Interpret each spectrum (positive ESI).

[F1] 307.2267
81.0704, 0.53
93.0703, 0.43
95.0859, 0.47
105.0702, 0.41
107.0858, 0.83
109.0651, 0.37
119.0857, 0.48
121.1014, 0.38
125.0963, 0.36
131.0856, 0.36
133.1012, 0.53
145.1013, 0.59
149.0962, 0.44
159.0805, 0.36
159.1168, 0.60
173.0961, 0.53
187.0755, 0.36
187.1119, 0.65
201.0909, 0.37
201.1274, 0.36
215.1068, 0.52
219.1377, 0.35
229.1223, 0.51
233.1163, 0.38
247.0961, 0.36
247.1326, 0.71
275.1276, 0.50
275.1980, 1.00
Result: Ion formula C19H31O3+; adduct and structure open. (p = 1.00). Elutes at 501 s.
Peak assignments: 81.0704 C6H9+ | 93.0703 C7H9+ | 95.0859 C7H11+ | 105.0702 C8H9+ | 107.0858 C8H11+ | 109.0651 C7H9O+ loss of C12H22O2 | 119.0857 C9H11+ loss of C10H20O3 | 121.1014 C9H13+ loss of C10H18O3 | 125.0963 C8H13O+ loss of C11H18O2 | 131.0856 C10H11+ loss of C9H20O3 | 133.1012 C10H13+ loss of C9H18O3 | 145.1013 C11H13+ loss of C8H18O3 | 149.0962 C10H13O+ loss of C9H18O2 | 159.0805 C11H11O+ loss of C8H20O2 | 159.1168 C12H15+ loss of C7H16O3 | 219.1377 C14H19O2+ loss of C5H12O

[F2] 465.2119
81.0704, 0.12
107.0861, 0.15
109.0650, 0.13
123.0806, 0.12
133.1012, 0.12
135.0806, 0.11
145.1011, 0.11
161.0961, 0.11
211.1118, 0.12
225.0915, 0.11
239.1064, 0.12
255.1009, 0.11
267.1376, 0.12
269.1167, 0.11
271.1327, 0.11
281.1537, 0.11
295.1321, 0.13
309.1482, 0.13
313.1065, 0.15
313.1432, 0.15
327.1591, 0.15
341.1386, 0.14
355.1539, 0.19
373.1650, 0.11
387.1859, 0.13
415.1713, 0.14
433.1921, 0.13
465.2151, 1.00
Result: Ion formula probably C24H33O9+. (p = 0.89). Elutes at 502 s.
Possible structures for C24H32O9 [M+H]+ (probability): Renillafoulin A, CC(=O)OC1CCC(C)=CC2OC(=O)C(C)C2(O)C(OC(C)=O)C2C(C)(O)C(=O)C=CC12C, p=19% | CC(=O)OC1CCC(C)=CC2OC(=O)C3(C)OC23C(O)C2C3(C)OC3CC(OC(C)=O)C12C, p=5% | CC(=O)OCC1=CC2OC(=O)C(C)C2(O)C(O)C2C(C)C(=O)C=CC2(C)C(OC(C)=O)CC1, p=4% | none of these, p=72%
Peak assignments: 81.0704 C6H9+ | 107.0861 C8H11+ | 109.0650 C7H9O+ | 123.0806 C8H11O+ | 133.1012 C10H13+ | 135.0806 C9H11O+ | 145.1011 C11H13+ | 161.0961 C11H13O+ | 211.1118 C15H15O+ | 225.0915 C15H13O2+ | 239.1064 C16H15O2+ | 271.1327 C17H19O3+ loss of C7H14O6 | 281.1537 C19H21O2+ loss of C5H12O7 | 327.1591 C20H23O4+ loss of C4H10O5 | 373.1650 C21H25O6+ loss of C3H8O3 | 465.2151 precursor

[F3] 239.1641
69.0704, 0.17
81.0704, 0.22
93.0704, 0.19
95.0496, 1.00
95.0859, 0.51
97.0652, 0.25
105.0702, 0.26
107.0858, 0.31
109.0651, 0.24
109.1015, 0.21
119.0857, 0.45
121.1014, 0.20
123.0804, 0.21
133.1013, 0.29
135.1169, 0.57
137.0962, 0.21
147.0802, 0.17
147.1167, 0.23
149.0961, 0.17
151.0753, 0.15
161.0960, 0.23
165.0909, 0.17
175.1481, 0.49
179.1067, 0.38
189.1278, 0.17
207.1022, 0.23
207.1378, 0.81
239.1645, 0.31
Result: Ion C14H23O3+, likely [M+H]+ of C14H22O3; structure open. (p = 0.86). Elutes at 504 s.
Peak assignments: 69.0704 C5H9+ loss of C9H14O3 | 81.0704 C6H9+ loss of C8H14O3 | 93.0704 C7H9+ loss of C7H14O3 | 95.0496 C6H7O+ loss of C8H16O2 | 95.0859 C7H11+ loss of C7H12O3 | 97.0652 C6H9O+ loss of C8H14O2 | 105.0702 C8H9+ loss of C6H14O3 | 107.0858 C8H11+ loss of C6H12O3 | 109.0651 C7H9O+ loss of C7H14O2 | 109.1015 C8H13+ loss of C6H10O3 | 119.0857 C9H11+ loss of C5H12O3 | 121.1014 C9H13+ loss of C5H10O3 | 123.0804 C8H11O+ loss of C6H12O2 | 133.1013 C10H13+ loss of C4H10O3 | 135.1169 C10H15+ loss of C4H8O3 | 137.0962 C9H13O+ loss of C5H10O2 | 147.1167 C11H15+ loss of C3H8O3 | 149.0961 C10H13O+ loss of C4H10O2 | 151.0753 C9H11O2+ loss of C5H12O | 161.0960 C11H13O+ loss of C3H10O2 | 165.0909 C10H13O2+ loss of C4H10O | 175.1481 C13H19+ loss of CH2O2 + H2O | 179.1067 C11H15O2+ loss of C3H8O | 189.1278 C13H17O+ loss of CH6O2 | 207.1378 C13H19O2+ loss of CH4O | 239.1645 precursor

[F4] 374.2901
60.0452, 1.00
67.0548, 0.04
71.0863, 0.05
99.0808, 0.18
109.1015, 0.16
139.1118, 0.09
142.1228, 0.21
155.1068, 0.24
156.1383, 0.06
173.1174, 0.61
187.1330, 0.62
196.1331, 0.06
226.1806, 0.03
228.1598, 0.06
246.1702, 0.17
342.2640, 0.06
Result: Ion C20H40NO5+, likely [M+H]+ of C20H39NO5; structure open. (p = 0.82). Elutes at 506 s.
Peak assignments: 60.0452 C2H6NO+ | 71.0863 C5H11+ | 99.0808 C6H11O+ | 109.1015 C8H13+ | 139.1118 C9H15O+ | 142.1228 C8H16NO+ | 155.1068 C9H15O2+ | 156.1383 C9H18NO+ | 173.1174 C9H17O3+ | 187.1330 C10H19O3+ loss of C10H21NO2 | 196.1331 C11H18NO2+ loss of C9H22O3 | 228.1598 C12H22NO3+ loss of C8H18O2 | 246.1702 C12H24NO4+ loss of C8H16O | 342.2640 C19H36NO4+ loss of CH4O

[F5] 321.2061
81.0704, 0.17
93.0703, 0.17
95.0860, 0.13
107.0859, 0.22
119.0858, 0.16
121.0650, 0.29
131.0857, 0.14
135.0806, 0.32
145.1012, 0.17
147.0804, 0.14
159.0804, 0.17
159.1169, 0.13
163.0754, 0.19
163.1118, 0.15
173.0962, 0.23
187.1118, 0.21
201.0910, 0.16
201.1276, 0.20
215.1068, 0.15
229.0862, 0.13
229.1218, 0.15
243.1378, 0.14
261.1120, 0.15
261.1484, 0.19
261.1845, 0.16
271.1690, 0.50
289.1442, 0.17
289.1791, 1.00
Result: Ion formula C19H29O4+; adduct and structure open. (p = 1.00). Elutes at 508 s.
Peak assignments: 81.0704 C6H9+ | 93.0703 C7H9+ | 95.0860 C7H11+ | 107.0859 C8H11+ | 119.0858 C9H11+ | 121.0650 C8H9O+ | 131.0857 C10H11+ loss of C9H18O4 | 135.0806 C9H11O+ loss of C10H18O3 | 145.1012 C11H13+ loss of C8H16O4 | 147.0804 C10H11O+ loss of C9H18O3 | 159.0804 C11H11O+ loss of C8H18O3 | 159.1169 C12H15+ loss of C7H14O4 | 163.0754 C10H11O2+ loss of C9H18O2 | 163.1118 C11H15O+ loss of C8H14O3 | 173.0962 C12H13O+ loss of C7H16O3 | 187.1118 C13H15O+ loss of C6H14O3 | 201.1276 C14H17O+ loss of C5H12O3 | 243.1378 C16H19O2+ loss of C3H10O2 | 261.1484 C16H21O3+ loss of C3H8O

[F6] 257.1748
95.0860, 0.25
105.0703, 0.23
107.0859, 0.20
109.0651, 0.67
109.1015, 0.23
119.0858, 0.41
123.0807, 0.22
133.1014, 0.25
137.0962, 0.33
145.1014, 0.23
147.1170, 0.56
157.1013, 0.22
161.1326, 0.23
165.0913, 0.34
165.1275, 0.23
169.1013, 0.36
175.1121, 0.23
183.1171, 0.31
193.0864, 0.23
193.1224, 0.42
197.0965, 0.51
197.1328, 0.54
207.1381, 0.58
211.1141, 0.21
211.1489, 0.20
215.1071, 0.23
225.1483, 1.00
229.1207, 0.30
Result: Ion C14H25O4+, likely [M+H]+ of C14H24O4; structure open. (p = 0.83). Elutes at 509 s.
Peak assignments: 95.0860 C7H11+ loss of C7H14O4 | 105.0703 C8H9+ loss of C6H16O4 | 107.0859 C8H11+ loss of C6H14O4 | 109.0651 C7H9O+ loss of C7H16O3 | 109.1015 C8H13+ loss of C6H12O4 | 119.0858 C9H11+ loss of C5H14O4 | 123.0807 C8H11O+ loss of C6H14O3 | 133.1014 C10H13+ loss of C4H12O4 | 137.0962 C9H13O+ loss of C5H12O3 | 145.1014 C11H13+ loss of C3H12O4 | 147.1170 C11H15+ loss of C3H10O4 | 157.1013 C12H13+ loss of C2H12O4 | 161.1326 C12H17+ loss of C2H8O4 | 165.1275 C11H17O+ loss of C3H8O3 | 169.1013 C13H13+ loss of CH12O4 | 175.1121 C12H15O+ loss of C2H10O3 | 193.1224 C12H17O2+ loss of C2H8O2 | 207.1381 C13H19O2+ loss of CH6O2 | 225.1483 C13H21O3+ loss of CH4O

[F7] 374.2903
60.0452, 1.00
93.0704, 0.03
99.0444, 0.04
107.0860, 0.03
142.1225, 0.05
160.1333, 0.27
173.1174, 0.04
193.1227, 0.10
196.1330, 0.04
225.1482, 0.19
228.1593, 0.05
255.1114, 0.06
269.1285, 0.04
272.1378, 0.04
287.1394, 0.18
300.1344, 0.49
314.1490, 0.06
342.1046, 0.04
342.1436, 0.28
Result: Ion formula probably C20H40NO5+. (p = 0.51). Elutes at 512 s.
Peak assignments: 60.0452 C2H6NO+ | 99.0444 C5H7O2+ | 142.1225 C8H16NO+ | 160.1333 C8H18NO2+ | 193.1227 C12H17O2+ loss of C8H23NO3 | 228.1593 C12H22NO3+ loss of C8H18O2

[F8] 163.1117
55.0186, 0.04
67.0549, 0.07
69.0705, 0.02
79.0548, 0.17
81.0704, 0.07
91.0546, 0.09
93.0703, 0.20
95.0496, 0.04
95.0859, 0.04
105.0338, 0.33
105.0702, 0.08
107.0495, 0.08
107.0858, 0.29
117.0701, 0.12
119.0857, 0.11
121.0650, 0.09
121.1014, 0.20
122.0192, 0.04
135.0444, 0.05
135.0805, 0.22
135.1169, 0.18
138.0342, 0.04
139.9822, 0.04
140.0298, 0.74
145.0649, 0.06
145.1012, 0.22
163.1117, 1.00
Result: Ion formula C11H15O+; adduct and structure open. (p = 1.00). Elutes at 512 s.
Peak assignments: 55.0186 C3H3O+ loss of C8H12 | 67.0549 C5H7+ loss of C6H8O | 79.0548 C6H7+ loss of C5H8O | 81.0704 C6H9+ loss of C5H6O | 91.0546 C7H7+ loss of C4H8O | 93.0703 C7H9+ loss of C4H6O | 95.0496 C6H7O+ loss of C5H8 | 95.0859 C7H11+ loss of C4H4O | 105.0338 C7H5O+ loss of C4H10 | 105.0702 C8H9+ loss of C3H6O | 107.0495 C7H7O+ loss of C4H8 | 107.0858 C8H11+ loss of C3H4O | 117.0701 C9H9+ loss of C2H6O | 119.0857 C9H11+ loss of C2H4O | 121.0650 C8H9O+ loss of C3H6 | 121.1014 C9H13+ loss of C2H2O | 135.0805 C9H11O+ loss of C2H4 | 135.1169 C10H15+ loss of CO | 145.1012 C11H13+ loss of H2O | 163.1117 precursor

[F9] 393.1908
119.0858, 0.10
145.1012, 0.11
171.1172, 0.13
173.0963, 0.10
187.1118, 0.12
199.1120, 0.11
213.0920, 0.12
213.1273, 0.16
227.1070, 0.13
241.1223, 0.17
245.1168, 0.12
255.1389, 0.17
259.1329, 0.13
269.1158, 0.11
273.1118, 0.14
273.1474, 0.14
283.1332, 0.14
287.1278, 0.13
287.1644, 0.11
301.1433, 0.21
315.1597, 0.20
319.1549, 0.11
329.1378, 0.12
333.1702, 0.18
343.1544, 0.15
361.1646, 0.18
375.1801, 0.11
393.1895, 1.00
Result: Ion C21H29O7+, likely [M+H]+ of C21H28O7; structure open. (p = 0.86). Elutes at 513 s.
Peak assignments: 119.0858 C9H11+ | 145.1012 C11H13+ | 171.1172 C13H15+ | 173.0963 C12H13O+ | 187.1118 C13H15O+ | 199.1120 C14H15O+ loss of C7H14O6 | 213.0920 C14H13O2+ loss of C7H16O5 | 213.1273 C15H17O+ loss of C6H12O6 | 227.1070 C15H15O2+ loss of C6H14O5 | 241.1223 C16H17O2+ loss of C5H12O5 | 255.1389 C17H19O2+ loss of C4H10O5 | 259.1329 C16H19O3+ loss of C5H10O4 | 283.1332 C18H19O3+ loss of C3H10O4 | 287.1278 C17H19O4+ loss of C4H10O3 | 287.1644 C18H23O3+ loss of C3H6O4 | 301.1433 C18H21O4+ loss of C3H8O3 | 315.1597 C19H23O4+ loss of C2H6O3 | 319.1549 C18H23O5+ loss of C3H6O2 | 333.1702 C19H25O5+ loss of C2H4O2 | 343.1544 C20H23O5+ loss of CH6O2 | 361.1646 C20H25O6+ loss of CH4O | 375.1801 C21H27O6+ loss of H2O | 393.1895 precursor

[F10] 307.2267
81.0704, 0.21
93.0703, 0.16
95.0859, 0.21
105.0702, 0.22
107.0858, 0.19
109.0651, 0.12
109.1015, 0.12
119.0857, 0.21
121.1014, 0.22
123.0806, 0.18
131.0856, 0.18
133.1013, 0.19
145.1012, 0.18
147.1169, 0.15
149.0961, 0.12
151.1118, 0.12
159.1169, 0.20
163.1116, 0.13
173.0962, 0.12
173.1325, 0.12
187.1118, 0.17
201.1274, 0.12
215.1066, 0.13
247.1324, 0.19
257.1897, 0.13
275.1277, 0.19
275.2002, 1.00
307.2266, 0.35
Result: Ion formula C19H31O3+; adduct and structure open. (p = 1.00). Elutes at 514 s.
Possible structures for C19H30O3 [M+H]+ (probability): CCC=CCC1=C(CCCCCCCC(=O)OC)CCC1=O (in silico), p=10% | CCCC=CC1=C(CCCCCCCC(=O)OC)C(=O)CC1, p=6% | none of these, p=84%
Peak assignments: 81.0704 C6H9+ | 93.0703 C7H9+ | 95.0859 C7H11+ | 105.0702 C8H9+ | 107.0858 C8H11+ | 109.0651 C7H9O+ loss of C12H22O2 | 109.1015 C8H13+ loss of C11H18O3 | 119.0857 C9H11+ loss of C10H20O3 | 121.1014 C9H13+ loss of C10H18O3 | 123.0806 C8H11O+ loss of C11H20O2 | 131.0856 C10H11+ loss of C9H20O3 | 133.1013 C10H13+ loss of C9H18O3 | 145.1012 C11H13+ loss of C8H18O3 | 147.1169 C11H15+ loss of C8H16O3 | 149.0961 C10H13O+ loss of C9H18O2 | 151.1118 C10H15O+ loss of C9H16O2 | 159.1169 C12H15+ loss of C7H16O3 | 163.1116 C11H15O+ loss of C8H16O2 | 173.1325 C13H17+ loss of C6H14O3 | 307.2266 precursor

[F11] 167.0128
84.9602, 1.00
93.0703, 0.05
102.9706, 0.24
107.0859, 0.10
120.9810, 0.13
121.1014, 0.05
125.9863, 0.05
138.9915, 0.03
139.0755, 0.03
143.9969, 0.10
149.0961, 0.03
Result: Likely inorganic or metal-containing ion. (p = 0.80). Elutes at 518 s.

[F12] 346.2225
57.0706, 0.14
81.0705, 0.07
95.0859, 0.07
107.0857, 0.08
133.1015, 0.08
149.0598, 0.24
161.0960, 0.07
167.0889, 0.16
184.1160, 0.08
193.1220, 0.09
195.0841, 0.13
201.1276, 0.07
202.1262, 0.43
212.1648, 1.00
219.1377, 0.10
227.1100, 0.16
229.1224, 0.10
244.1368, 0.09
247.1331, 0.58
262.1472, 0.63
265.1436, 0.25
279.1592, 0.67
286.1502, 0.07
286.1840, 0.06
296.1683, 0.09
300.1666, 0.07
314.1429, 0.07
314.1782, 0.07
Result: Ion formula C17H32NO6+; adduct and structure open. This scan alone may not settle the call. (p = 0.97). Elutes at 520 s.
Peak assignments: 57.0706 C4H9+ | 81.0705 C6H9+ | 95.0859 C7H11+ | 107.0857 C8H11+ | 133.1015 C10H13+ | 149.0598 C9H9O2+ loss of C8H23NO4 | 161.0960 C11H13O+ loss of C6H19NO5 | 201.1276 C14H17O+ loss of C3H15NO5 | 212.1648 C12H22NO2+ loss of C5H10O4 | 219.1377 C14H19O2+ loss of C3H13NO4 | 229.1224 C15H17O2+ loss of C2H15NO4 | 247.1331 C15H19O3+ loss of C2H13NO3 | 265.1436 C15H21O4+ loss of C2H11NO2 | 279.1592 C16H23O4+ loss of CH9NO2

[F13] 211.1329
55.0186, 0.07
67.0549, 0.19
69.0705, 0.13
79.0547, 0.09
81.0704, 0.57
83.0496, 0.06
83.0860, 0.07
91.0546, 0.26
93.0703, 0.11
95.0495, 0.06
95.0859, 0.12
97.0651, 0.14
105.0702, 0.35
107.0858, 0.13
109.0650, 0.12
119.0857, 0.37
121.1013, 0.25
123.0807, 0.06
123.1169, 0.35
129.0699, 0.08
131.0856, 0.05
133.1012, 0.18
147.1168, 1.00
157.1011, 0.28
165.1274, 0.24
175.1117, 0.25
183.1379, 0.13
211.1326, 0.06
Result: A weak lead: FA 12:2;O2, C12H20O4, [M+H-H2O]+. (p = 0.50). Elutes at 521 s.
Peak assignments: 55.0186 C3H3O+ loss of C9H16O2 | 67.0549 C5H7+ loss of C7H12O3 | 69.0705 C5H9+ loss of C7H10O3 | 79.0547 C6H7+ loss of C6H12O3 | 81.0704 C6H9+ loss of C6H10O3 | 83.0496 C5H7O+ loss of C7H12O2 | 83.0860 C6H11+ loss of C6H8O3 | 91.0546 C7H7+ loss of C5H12O3 | 93.0703 C7H9+ loss of C5H10O3 | 95.0495 C6H7O+ loss of C6H12O2 | 95.0859 C7H11+ loss of C5H8O3 | 97.0651 C6H9O+ loss of C6H10O2 | 105.0702 C8H9+ loss of C4H10O3 | 107.0858 C8H11+ loss of C4H8O3 | 109.0650 C7H9O+ loss of C5H10O2 | 119.0857 C9H11+ loss of C3H8O3 | 121.1013 C9H13+ loss of C3H6O3 | 123.0807 C8H11O+ loss of C4H8O2 | 123.1169 C9H15+ loss of C3H4O3 | 129.0699 C10H9+ loss of C2H10O3 | 131.0856 C10H11+ loss of C2H8O3 | 133.1012 C10H13+ loss of C2H6O3 | 147.1168 C11H15+ loss of CH2O2 + H2O | 157.1011 C12H13+ loss of 3 H2O | 165.1274 C11H17O+ loss of CH2O2 | 175.1117 C12H15O+ loss of 2 H2O | 183.1379 C11H19O2+ loss of CO | 211.1326 precursor

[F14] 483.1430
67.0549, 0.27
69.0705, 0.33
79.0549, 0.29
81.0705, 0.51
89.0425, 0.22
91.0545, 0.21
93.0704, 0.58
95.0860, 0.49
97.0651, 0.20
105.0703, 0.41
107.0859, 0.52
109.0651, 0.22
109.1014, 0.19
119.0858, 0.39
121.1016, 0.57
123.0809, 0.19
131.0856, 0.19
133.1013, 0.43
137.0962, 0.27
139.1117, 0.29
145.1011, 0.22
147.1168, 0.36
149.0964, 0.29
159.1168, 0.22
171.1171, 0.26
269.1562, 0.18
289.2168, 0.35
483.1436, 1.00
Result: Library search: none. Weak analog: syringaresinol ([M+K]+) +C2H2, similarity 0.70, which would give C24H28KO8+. Candidate ion formulas, none certain: C29H23O7+, score 0.33. Small ions: 171.1171 C13H15+, 159.1168 C12H15+, 149.0964 C10H13O+, 147.1168 C11H15+, 145.1011 C11H13+, 139.1117 C9H15O+, 137.0962 C9H13O+, 133.1013 C10H13+, 131.0856 C10H11+, 123.0809 C8H11O+, 121.1016 C9H13+, 119.0858 C9H11+, 109.1014 C8H13+, 109.0651 C7H9O+, 107.0859 C8H11+, 105.0703 C8H9+, 97.0651 C6H9O+, 95.0860 C7H11+, 93.0704 C7H9+, 91.0545 C7H7+, 81.0705 C6H9+, 79.0549 C6H7+, 69.0705 C5H9+. Elutes at 523 s.

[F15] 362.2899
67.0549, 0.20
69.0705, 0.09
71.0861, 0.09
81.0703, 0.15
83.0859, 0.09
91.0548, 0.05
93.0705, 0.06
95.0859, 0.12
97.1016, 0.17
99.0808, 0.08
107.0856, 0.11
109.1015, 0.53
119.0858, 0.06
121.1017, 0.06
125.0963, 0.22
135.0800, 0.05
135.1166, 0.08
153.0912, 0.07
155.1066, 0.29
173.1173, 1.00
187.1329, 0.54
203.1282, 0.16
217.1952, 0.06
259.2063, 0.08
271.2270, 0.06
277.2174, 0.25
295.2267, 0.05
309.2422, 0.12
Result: Ion C19H40NO5+, likely [M+NH4]+ of C19H36O5; structure open. (p = 0.96). Elutes at 527 s.
Peak assignments: 67.0549 C5H7+ | 69.0705 C5H9+ | 71.0861 C5H11+ | 81.0703 C6H9+ | 83.0859 C6H11+ | 91.0548 C7H7+ | 93.0705 C7H9+ | 95.0859 C7H11+ | 97.1016 C7H13+ | 99.0808 C6H11O+ | 107.0856 C8H11+ | 109.1015 C8H13+ | 119.0858 C9H11+ | 121.1017 C9H13+ | 125.0963 C8H13O+ | 135.0800 C9H11O+ | 135.1166 C10H15+ | 153.0912 C9H13O2+ | 155.1066 C9H15O2+ | 173.1173 C9H17O3+ loss of C10H23NO2 | 187.1329 C10H19O3+ loss of C9H21NO2 | 203.1282 C10H19O4+ loss of C9H21NO | 217.1952 C16H25+ loss of C3H15NO5 | 259.2063 C18H27O+ loss of CH13NO4 | 271.2270 C16H31O3+ loss of C3H9NO2 | 277.2174 C18H29O2+ loss of CH11NO3 | 295.2267 C18H31O3+ loss of CH9NO2

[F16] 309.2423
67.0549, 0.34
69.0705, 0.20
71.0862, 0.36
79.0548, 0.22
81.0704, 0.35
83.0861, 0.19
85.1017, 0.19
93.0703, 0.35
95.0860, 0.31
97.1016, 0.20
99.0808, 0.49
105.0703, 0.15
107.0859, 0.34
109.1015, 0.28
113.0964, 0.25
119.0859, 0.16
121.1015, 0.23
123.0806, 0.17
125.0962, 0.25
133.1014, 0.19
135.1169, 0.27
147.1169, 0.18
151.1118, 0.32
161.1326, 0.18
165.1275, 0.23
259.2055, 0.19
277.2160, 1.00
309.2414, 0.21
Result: Ion formula C19H33O3+; adduct and structure open. (p = 1.00). Elutes at 530 s.
Peak assignments: 67.0549 C5H7+ | 69.0705 C5H9+ | 71.0862 C5H11+ | 79.0548 C6H7+ | 81.0704 C6H9+ | 83.0861 C6H11+ | 85.1017 C6H13+ | 93.0703 C7H9+ | 95.0860 C7H11+ | 97.1016 C7H13+ | 99.0808 C6H11O+ | 105.0703 C8H9+ | 107.0859 C8H11+ | 109.1015 C8H13+ | 113.0964 C7H13O+ loss of C12H20O2 | 119.0859 C9H11+ loss of C10H22O3 | 121.1015 C9H13+ loss of C10H20O3 | 123.0806 C8H11O+ loss of C11H22O2 | 125.0962 C8H13O+ loss of C11H20O2 | 133.1014 C10H13+ loss of C9H20O3 | 135.1169 C10H15+ loss of C9H18O3 | 147.1169 C11H15+ loss of C8H18O3 | 151.1118 C10H15O+ loss of C9H18O2 | 161.1326 C12H17+ loss of C7H16O3 | 165.1275 C11H17O+ loss of C8H16O2 | 259.2055 C18H27O+ loss of CH6O2 | 309.2414 precursor

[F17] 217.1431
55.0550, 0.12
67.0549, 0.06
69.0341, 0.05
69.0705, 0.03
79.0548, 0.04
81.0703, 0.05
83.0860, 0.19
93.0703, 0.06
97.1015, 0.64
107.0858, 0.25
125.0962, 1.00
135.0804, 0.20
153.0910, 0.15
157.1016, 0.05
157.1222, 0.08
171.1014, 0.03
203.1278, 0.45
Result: [M+H]+ of C11H20O4, probably Dimethyl azelate, COC(=O)CCCCCCCC(=O)OC. Class: Fatty Acyls. (p = 0.71). Elutes at 537 s.
Possible structures for C11H20O4 [M+H]+ (probability): Dimethyl azelate, COC(=O)CCCCCCCC(=O)OC, p=71% | 10-Methoxy-10-oxodecanoic acid, COC(=O)CCCCCCCCC(=O)O, p=4% | none of these, p=25%
Peak assignments: 55.0550 C4H7+ loss of C7H14O4 | 67.0549 C5H7+ loss of C6H14O4 | 69.0341 C4H5O+ loss of C7H16O3 | 79.0548 C6H7+ loss of C5H14O4 | 81.0703 C6H9+ loss of C5H12O4 | 83.0860 C6H11+ loss of C5H10O4 | 93.0703 C7H9+ loss of C4H12O4 | 97.1015 C7H13+ loss of C4H8O4 | 107.0858 C8H11+ loss of C3H10O4 | 125.0962 C8H13O+ loss of C3H8O3 | 135.0804 C9H11O+ loss of C2H10O3 | 153.0910 C9H13O2+ loss of C2H8O2 | 157.1222 C9H17O2+ loss of C2H4O2 | 203.1278 C10H19O4+ loss of CH2

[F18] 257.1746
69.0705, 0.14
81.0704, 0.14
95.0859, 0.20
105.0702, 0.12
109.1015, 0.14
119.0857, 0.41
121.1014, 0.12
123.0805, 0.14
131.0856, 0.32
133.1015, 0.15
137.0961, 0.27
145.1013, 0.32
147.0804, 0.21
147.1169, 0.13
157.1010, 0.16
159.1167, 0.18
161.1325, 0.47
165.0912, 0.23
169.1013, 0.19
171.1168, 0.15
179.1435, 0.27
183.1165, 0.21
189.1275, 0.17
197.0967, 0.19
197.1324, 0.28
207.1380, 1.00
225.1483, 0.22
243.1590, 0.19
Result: Ion C14H25O4+, likely [M+H]+ of C14H24O4; structure open. (p = 0.90). Elutes at 542 s.
Peak assignments: 69.0705 C5H9+ loss of C9H16O4 | 81.0704 C6H9+ loss of C8H16O4 | 95.0859 C7H11+ loss of C7H14O4 | 105.0702 C8H9+ loss of C6H16O4 | 109.1015 C8H13+ loss of C6H12O4 | 119.0857 C9H11+ loss of C5H14O4 | 121.1014 C9H13+ loss of C5H12O4 | 123.0805 C8H11O+ loss of C6H14O3 | 131.0856 C10H11+ loss of C4H14O4 | 133.1015 C10H13+ loss of C4H12O4 | 137.0961 C9H13O+ loss of C5H12O3 | 145.1013 C11H13+ loss of C3H12O4 | 147.1169 C11H15+ loss of C3H10O4 | 157.1010 C12H13+ loss of C2H12O4 | 159.1167 C12H15+ loss of C2H10O4 | 161.1325 C12H17+ loss of C2H8O4 | 169.1013 C13H13+ loss of CH12O4 | 171.1168 C13H15+ loss of CH10O4 | 179.1435 C12H19O+ loss of C2H6O3 | 189.1275 C13H17O+ loss of CH8O3 | 207.1380 C13H19O2+ loss of CH6O2 | 225.1483 C13H21O3+ loss of CH4O | 243.1590 C13H23O4+ loss of CH2

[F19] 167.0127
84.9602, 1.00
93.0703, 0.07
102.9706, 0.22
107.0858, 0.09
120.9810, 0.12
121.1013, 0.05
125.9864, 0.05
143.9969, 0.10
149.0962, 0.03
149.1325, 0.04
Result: Likely inorganic or metal-containing ion. (p = 0.80). Elutes at 547 s.

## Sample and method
Source given for the study: environmental samples
Preparation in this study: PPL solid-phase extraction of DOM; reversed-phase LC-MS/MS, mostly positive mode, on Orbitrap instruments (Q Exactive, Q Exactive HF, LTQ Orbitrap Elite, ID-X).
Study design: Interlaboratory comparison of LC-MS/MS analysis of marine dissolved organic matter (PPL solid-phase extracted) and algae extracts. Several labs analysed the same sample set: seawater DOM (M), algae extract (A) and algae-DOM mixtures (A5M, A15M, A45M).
Extract: PPL solid-phase extraction
Method: laboratory 7
Material: algae extract 45% in marine DOM
Dataset: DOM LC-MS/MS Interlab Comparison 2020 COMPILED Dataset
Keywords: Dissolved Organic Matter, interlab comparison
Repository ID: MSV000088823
